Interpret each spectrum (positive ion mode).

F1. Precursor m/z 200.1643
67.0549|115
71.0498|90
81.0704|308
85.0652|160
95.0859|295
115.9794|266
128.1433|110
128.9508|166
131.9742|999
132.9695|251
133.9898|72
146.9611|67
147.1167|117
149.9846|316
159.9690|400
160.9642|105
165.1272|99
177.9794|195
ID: Best ion formula, uncertain: C11H22NO2+. Some main peaks are unassigned, so the spectrum may be mixed. Retention time: 3.4 min.

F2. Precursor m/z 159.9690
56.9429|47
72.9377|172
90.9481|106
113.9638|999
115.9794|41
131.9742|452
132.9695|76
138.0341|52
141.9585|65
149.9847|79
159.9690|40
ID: Reads as inorganic or metal-containing ion. Retention time: 3.5 min.

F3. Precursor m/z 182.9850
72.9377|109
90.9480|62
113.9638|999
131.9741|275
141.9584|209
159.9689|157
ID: Reads as inorganic or metal-containing ion. Retention time: 3.7 min.

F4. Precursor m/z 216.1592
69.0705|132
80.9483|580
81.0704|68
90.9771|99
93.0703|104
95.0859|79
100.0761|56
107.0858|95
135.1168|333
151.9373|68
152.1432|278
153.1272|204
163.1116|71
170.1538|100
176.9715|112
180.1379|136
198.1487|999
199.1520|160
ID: Likely formula C11H21NO3 ([M+H]+, ion C11H22NO3+). Retention time: 3.2 min.
Peak assignments: 69.0705 C5H9+; 81.0704 C6H9+; 93.0703 C7H9+; 95.0859 C7H11+; 100.0761 C5H10NO+; 107.0858 C8H11+; 135.1168 C10H15+ loss of CH7NO3; 152.1432 C10H18N+ loss of CH2O2 + H2O; 153.1272 C10H17O+ loss of CH5NO2; 163.1116 C11H15O+ loss of 2 H2O + NH3; 170.1538 C10H20NO+ loss of CH2O2; 180.1379 C11H18NO+ loss of 2 H2O; 198.1487 C11H20NO2+ loss of H2O
Chance of each structure for C11H21NO3 [M+H]+: 11-amino-11-oxoundecanoic acid, NC(=O)CCCCCCCCCC(=O)O (in silico) (17%); none of these (83%)

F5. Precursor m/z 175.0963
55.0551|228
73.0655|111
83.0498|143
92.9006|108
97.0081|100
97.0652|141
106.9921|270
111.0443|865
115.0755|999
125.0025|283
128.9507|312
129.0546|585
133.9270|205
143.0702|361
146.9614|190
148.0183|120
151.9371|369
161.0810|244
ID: Likely Dimethyl adipate, COC(=O)CCCCC(=O)OC (C8H14O4, [M+H]+). Class: Fatty Acyls. Retention time: 3.2 min.
Peak assignments: 55.0551 C4H7+; 73.0655 C4H9O+; 83.0498 C5H7O+ loss of C3H8O3; 97.0652 C6H9O+ loss of C2H6O3; 111.0443 C6H7O2+ loss of C2H8O2; 115.0755 C6H11O2+ loss of C2H4O2; 129.0546 C6H9O3+ loss of C2H6O; 143.0702 C7H11O3+ loss of CH4O; 161.0810 C7H13O4+ loss of CH2
Chance of each structure for C8H14O4 [M+H]+: Dimethyl adipate, COC(=O)CCCCC(=O)OC (75%); none of these (25%)

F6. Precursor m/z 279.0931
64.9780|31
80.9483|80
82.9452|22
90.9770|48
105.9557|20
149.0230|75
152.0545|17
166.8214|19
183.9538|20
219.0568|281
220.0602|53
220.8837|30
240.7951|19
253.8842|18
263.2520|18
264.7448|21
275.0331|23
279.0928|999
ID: The ion is C18H16OP+. Retention time: 3.6 min.

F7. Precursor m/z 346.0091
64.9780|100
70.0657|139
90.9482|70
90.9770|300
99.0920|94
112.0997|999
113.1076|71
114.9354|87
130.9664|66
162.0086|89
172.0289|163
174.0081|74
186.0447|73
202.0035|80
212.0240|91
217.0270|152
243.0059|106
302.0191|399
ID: Reads as iron adduct ion (FeC10H14N2O8+). A better scan would help confirm this. Retention time: 3.6 min.

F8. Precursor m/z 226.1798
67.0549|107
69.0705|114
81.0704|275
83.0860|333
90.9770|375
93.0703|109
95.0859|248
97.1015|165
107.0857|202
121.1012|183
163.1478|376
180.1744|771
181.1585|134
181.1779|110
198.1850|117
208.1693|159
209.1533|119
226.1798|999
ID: Best ion formula, uncertain: C13H24NO2+. Retention time: 3.8 min.
Peak assignments: 67.0549 C5H7+; 69.0705 C5H9+; 81.0704 C6H9+; 83.0860 C6H11+; 93.0703 C7H9+; 95.0859 C7H11+; 97.1015 C7H13+; 107.0857 C8H11+; 121.1012 C9H13+; 163.1478 C12H19+ loss of CH5NO2; 180.1744 C12H22N+ loss of CH2O2; 181.1585 C12H21O+ loss of CH3NO; 198.1850 C12H24NO+ loss of CO; 208.1693 C13H22NO+ loss of H2O; 209.1533 C13H21O2+ loss of NH3; 226.1798 C13H24NO2+ precursor

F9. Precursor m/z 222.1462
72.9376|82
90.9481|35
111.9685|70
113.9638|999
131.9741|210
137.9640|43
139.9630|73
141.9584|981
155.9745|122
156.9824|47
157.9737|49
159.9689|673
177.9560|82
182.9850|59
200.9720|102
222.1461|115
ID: Reads as inorganic or metal-containing ion. Retention time: 3.5 min.

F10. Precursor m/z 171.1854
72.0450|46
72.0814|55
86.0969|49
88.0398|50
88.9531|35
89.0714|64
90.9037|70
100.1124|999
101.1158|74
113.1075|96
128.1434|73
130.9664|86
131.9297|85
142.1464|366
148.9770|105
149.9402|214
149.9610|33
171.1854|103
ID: Likely formula C10H22N2 ([M+H]+, ion C10H23N2+). Retention time: 3.6 min.
Peak assignments: 72.0814 C4H10N+ loss of C6H13N; 86.0969 C5H12N+ loss of C5H11N; 100.1124 C6H14N+ loss of C4H9N; 113.1075 C6H13N2+ loss of C4H10; 128.1434 C8H18N+ loss of C2H5N; 171.1854 C10H23N2+ precursor
Chance of each structure for C10H22N2 [M+H]+: N,N,N',N'-tetraethylethene-1,2-diamine, CCN(C=CN(CC)CC)CC (17%); none of these (83%)

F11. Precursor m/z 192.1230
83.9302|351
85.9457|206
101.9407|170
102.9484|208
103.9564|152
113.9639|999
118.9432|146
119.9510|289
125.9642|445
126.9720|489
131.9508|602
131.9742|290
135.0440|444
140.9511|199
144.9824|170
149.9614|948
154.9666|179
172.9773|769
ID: Best ion formula, uncertain: C8H18NO4+. A better scan would help confirm this. Some main peaks are unassigned, so the spectrum may be mixed. Retention time: 3.2 min.

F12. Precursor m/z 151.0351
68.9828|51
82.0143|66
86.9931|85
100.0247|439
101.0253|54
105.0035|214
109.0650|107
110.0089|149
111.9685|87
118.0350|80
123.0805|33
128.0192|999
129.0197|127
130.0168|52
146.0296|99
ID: Reads as magnesium adduct ion (MgC5H7N2O2+). Retention time: 3.7 min.

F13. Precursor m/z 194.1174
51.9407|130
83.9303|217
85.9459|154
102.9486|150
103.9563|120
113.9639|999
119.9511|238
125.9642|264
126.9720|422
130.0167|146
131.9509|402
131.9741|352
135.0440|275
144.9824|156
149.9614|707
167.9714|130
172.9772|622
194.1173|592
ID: The ion is C11H16NO2+. A better scan would help confirm this. Some main peaks are unassigned, so the spectrum may be mixed. Retention time: 3.4 min.

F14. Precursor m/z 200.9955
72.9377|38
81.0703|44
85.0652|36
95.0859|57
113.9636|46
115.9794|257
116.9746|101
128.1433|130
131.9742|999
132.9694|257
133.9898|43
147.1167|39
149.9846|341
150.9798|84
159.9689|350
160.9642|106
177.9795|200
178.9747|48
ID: Reads as inorganic or metal-containing ion. Retention time: 3.3 min.

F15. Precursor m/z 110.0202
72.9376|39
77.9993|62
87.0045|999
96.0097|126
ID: Reads as magnesium adduct ion (MgC2H4N3O+). Retention time: 3.4 min.

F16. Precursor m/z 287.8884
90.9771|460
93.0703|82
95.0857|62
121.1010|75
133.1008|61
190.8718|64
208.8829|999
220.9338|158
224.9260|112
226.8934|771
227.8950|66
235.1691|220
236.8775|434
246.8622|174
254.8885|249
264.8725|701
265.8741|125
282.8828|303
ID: Reads as inorganic or metal-containing ion. Retention time: 3.8 min.

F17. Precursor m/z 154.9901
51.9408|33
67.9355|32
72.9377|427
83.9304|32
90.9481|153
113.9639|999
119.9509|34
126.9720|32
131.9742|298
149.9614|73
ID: Reads as inorganic or metal-containing ion. Retention time: 3.4 min.

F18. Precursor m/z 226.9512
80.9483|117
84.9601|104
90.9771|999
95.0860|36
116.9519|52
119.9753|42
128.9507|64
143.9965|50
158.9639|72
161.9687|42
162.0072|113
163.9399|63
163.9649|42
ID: Reads as inorganic or metal-containing ion. Retention time: 3.6 min.

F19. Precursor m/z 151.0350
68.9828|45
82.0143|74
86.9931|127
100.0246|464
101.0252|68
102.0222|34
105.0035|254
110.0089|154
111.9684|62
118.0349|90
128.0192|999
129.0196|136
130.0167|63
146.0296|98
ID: Reads as magnesium adduct ion (MgC5H7N2O2+). Retention time: 3.3 min.

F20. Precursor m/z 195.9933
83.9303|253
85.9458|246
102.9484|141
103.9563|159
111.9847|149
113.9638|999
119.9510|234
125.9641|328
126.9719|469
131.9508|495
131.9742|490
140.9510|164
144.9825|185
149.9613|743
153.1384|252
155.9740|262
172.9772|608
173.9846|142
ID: Reads as inorganic or metal-containing ion. Retention time: 3.6 min.

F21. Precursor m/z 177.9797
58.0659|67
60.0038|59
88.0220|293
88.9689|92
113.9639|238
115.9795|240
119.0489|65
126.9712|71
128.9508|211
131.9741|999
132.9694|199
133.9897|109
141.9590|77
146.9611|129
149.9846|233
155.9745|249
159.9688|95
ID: Reads as inorganic or metal-containing ion. Retention time: 3.5 min.

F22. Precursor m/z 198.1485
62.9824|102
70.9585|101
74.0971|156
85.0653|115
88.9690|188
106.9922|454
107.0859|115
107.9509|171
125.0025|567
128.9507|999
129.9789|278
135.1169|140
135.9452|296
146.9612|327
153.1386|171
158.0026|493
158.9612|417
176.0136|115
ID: Best ion formula, uncertain: C11H20NO2+. A better scan would help confirm this. Some main peaks are unassigned, so the spectrum may be mixed. Retention time: 3.2 min.

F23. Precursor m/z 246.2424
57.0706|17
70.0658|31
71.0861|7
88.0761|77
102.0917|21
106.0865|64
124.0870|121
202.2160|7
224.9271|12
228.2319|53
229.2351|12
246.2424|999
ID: The ion is C14H32NO2+. Class: Fatty Acyls. Retention time: 3.8 min.
Peak assignments: 57.0706 C4H9+; 71.0861 C5H11+; 202.2160 C12H28NO+ loss of C2H4O; 228.2319 C14H30NO+ loss of H2O; 246.2424 C14H32NO2+ precursor

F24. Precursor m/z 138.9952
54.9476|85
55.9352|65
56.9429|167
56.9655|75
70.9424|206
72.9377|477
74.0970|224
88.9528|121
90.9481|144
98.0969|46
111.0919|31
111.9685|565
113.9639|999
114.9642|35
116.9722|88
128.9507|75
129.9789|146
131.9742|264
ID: Reads as inorganic or metal-containing ion. Retention time: 3.5 min.

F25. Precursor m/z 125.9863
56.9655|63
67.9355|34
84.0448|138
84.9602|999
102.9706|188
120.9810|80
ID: Reads as calcium adduct ion (CaC3H4NO2+). Retention time: 3.6 min.

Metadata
Sample origin: Homo sapiens
Mass spectrometer: Q Exactive
This injection: material: blood plasma
Dataset: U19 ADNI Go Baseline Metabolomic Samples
Keywords: plasma
